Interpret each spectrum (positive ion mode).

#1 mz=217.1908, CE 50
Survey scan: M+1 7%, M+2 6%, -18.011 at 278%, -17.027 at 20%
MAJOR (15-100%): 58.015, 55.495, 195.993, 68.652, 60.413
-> Ion formula probably C11H25N2O2+. This ion alone may not settle the call. Some main peaks are unassigned, so the spectrum may be mixed. Retention 18.0 min.

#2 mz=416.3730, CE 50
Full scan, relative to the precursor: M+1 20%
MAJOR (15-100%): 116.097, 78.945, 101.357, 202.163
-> Ion formula probably C24H50NO4+. Some main peaks are unassigned, so the spectrum may be mixed. Retention 18.0 min.

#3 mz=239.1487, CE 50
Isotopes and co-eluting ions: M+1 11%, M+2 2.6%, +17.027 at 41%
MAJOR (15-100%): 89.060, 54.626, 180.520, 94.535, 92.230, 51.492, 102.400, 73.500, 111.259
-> The ion is C10H23O6+. A better scan would help confirm this. Some main peaks are unassigned, so the spectrum may be mixed. Retention 18.0 min.

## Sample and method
Species: Homo sapiens (uninfected)
Instrument: Thermo Orbitrap Exploris 240
Material: red blood cells
Dose: 41 µM
Health: uninfected
Time: 8 h
Sample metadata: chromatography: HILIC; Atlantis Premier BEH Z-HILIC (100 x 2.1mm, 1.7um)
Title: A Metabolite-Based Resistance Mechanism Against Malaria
